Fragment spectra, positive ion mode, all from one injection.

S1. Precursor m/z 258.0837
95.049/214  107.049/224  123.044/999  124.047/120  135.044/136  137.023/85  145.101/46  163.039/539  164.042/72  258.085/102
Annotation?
Ion formula probably C15H13O4+. The selected precursor is its M+1 isotope peak. (p = 0.56). Observed at 3.7 min.

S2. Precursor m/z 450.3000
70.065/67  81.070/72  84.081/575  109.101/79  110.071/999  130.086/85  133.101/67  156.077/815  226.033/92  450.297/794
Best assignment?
By mass alone: 156.077 C6H10N3O2+, 133.101 C10H13+, 130.086 C6H12NO2+, 110.071 C5H8N3+, 109.101 C8H13+, 84.081 C5H10N+, 81.070 C6H9+, 70.065 C4H8N+. No formula scored well. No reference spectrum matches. Observed at 3.7 min.

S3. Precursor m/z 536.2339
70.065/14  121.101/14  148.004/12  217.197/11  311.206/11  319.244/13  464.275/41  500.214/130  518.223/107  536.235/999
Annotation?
Ion formula probably C24H34N5O9+. (p = 0.66). Observed at 3.6 min.
Structure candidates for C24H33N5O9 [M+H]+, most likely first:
Cc1cc2nc3c(=O)n(CCCCCCC(=O)O)c(=O)[nH]c3nc2cc1NCC(O)C(O)C(O)C(O)CO 0.06
Cc1cc2nc3c(=O)[nH]c(=O)nc-3n(CCCCCCC(=O)O)c2cc1NCC(O)C(O)C(O)C(O)CO 0.05
none of these 0.89
Peak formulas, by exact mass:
70.065 C4H8N+
121.101 C9H13+
500.214 C24H30N5O7+ (2 H2O lost)
518.223 C24H32N5O8+ (H2O lost)
536.235 C24H34N5O9+ precursor

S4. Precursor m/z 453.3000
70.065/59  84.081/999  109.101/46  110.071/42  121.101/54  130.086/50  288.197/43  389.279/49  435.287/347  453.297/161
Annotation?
By mass alone: 130.086 C6H12NO2+, 121.101 C9H13+, 84.081 C5H10N+, 70.065 C4H8N+. No formula scored well. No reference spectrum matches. Observed at 3.7 min.

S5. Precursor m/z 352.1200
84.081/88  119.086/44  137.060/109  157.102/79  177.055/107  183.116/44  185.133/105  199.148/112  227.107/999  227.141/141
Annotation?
By mass alone: 157.102 C12H13+, 84.081 C5H10N+. No formula scored well. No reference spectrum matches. Observed at 3.6 min.

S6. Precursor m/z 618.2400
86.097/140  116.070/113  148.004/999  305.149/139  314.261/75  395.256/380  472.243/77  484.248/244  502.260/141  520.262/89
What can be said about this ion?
Tentatively 3-Sulfocholyltaurine, CC(CCC(=O)NCCS(=O)(=O)O)C1CCC2C3C(O)CC4CC(OS(=O)(=O)O)CCC4(C)C3CC(O)C12C or a related isomer (C26H45NO10S2, [M+Na]+). Likely class: Steroids and steroid derivatives. (p = 0.51). Observed at 3.6 min.
Structure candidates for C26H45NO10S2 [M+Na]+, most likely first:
3-Sulfocholyltaurine, CC(CCC(=O)NCCS(=O)(=O)O)C1CCC2C3C(O)CC4CC(OS(=O)(=O)O)CCC4(C)C3CC(O)C12C 0.13
CC(CCC(=O)NCCS(=O)(=O)O)C1CCC2C3C(OS(=O)(=O)O)CC4CC(O)CCC4(C)C3CC(O)C12C 0.09
CC(CCC(=O)NCCS(=O)(=O)O)C1CCC2C3C(OS(=O)(=O)O)C(O)C4CC(O)CCC4(C)C3CCC12C 0.07
none of these 0.71
Peak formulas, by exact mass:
86.097 C5H12N+
116.070 C5H10NO2+
502.260 C22H41NNaO10+

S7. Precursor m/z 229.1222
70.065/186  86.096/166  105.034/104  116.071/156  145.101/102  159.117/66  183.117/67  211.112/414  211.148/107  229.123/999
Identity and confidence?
Losses from the precursor: H2O to 211.112, CH2O2 to 183.117. By mass alone: 159.117 C12H15+, 145.101 C11H13+, 86.096 C5H12N+, 70.065 C4H8N+. No formula scored well. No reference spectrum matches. Observed at 3.6 min.

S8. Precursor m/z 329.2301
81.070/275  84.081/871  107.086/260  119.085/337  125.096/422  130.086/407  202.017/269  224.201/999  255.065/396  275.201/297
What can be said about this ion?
By mass alone: 125.096 C8H13O+, 119.085 C9H11+, 107.086 C8H11+, 84.081 C5H10N+, 81.070 C6H9+. No formula scored well. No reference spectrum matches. Observed at 3.6 min.

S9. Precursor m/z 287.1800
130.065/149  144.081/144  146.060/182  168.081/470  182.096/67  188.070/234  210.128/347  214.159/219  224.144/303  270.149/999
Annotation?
No formula scored well. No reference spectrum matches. Observed at 3.7 min.

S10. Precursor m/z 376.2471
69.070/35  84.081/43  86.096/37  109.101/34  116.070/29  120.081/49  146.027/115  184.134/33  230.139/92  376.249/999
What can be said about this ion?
Ion formula probably C22H34NO4+. (p = 0.70). Observed at 3.7 min.
Peak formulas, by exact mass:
69.070 C5H9+
84.081 C5H10N+
86.096 C5H12N+
109.101 C8H13+
116.070 C5H10NO2+
120.081 C8H10N+
184.134 C10H18NO2+
230.139 C11H20NO4+
376.249 C22H34NO4+ precursor

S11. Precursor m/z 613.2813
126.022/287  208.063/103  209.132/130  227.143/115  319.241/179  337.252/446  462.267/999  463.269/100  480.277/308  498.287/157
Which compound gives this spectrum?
The ion is C26H49N2O10S2+. Likely class: Steroids and steroid derivatives. (p = 0.99). Observed at 3.6 min.
Peak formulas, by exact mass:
126.022 C2H8NO3S+
208.063 C7H14NO4S+
227.143 C16H19O+

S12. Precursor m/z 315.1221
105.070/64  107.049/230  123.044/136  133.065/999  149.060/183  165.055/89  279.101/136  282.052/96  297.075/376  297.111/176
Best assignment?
Tentatively 6-Hydroxyenterolactone, O=C1OCC(Cc2cccc(O)c2)C1Cc1cc(O)ccc1O or a related isomer (C18H18O5, [M+H]+). Likely class: Furanoid lignans. (p = 0.52). Observed at 3.6 min.
Structure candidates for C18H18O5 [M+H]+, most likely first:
5-Hydroxyenterolactone, O=C1OCC(Cc2cccc(O)c2)C1Cc1cc(O)cc(O)c1 0.26
4'-Hydroxyenterolactone, O=C1OCC(Cc2ccc(O)c(O)c2)C1Cc1cccc(O)c1 0.10
4-Hydroxyenterolactone, O=C1OCC(Cc2cccc(O)c2)C1Cc1ccc(O)c(O)c1 0.08
6'-Hydroxyenterolactone, O=C1OCC(Cc2cc(O)ccc2O)C1Cc1cccc(O)c1 0.04
6-Hydroxyenterolactone, O=C1OCC(Cc2cccc(O)c2)C1Cc1cc(O)ccc1O 0.04
none of these 0.48
Peak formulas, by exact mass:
105.070 C8H9+
107.049 C7H7O+
123.044 C7H7O2+
133.065 C9H9O+
149.060 C9H9O2+
165.055 C9H9O3+
279.101 C18H15O3+ (2 H2O lost)
297.111 C18H17O4+ (H2O lost)

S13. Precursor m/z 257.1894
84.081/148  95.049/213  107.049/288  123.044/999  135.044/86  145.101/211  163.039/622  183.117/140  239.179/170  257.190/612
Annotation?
Losses from the precursor: H2O to 239.179. By mass alone: 145.101 C11H13+, 107.049 C7H7O+, 95.049 C6H7O+. No formula scored well. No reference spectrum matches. Observed at 3.6 min.

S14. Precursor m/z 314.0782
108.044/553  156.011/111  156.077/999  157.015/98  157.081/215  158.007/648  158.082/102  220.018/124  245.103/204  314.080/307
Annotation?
By mass alone: 156.077 C6H10N3O2+, 108.044 C6H6NO+. No formula scored well. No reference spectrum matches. Observed at 3.7 min.

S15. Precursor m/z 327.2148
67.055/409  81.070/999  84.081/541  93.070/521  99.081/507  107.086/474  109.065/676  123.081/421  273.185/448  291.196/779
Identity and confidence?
By mass alone: 123.081 C8H11O+, 109.065 C7H9O+, 107.086 C8H11+, 99.081 C6H11O+, 93.070 C7H9+, 84.081 C5H10N+, 81.070 C6H9+, 67.055 C5H7+. No formula scored well. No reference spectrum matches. Observed at 3.7 min.

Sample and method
Sample origin: Mus musculus
Mass spectrometer: Q Exactive
Sleep: ad libitum
Treatment: BBS (control)
Time: necropsy
Latitude and longitude as deposited: 42.06 N, 87.67 W
Method: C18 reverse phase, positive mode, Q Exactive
Strain: C57BL/6N
Material: stool
Extract: methanol-water (1:1)
Data set: ONR Primary - Stool
Tags: sleep, GNPS, ONR, Stool, Metabolomics
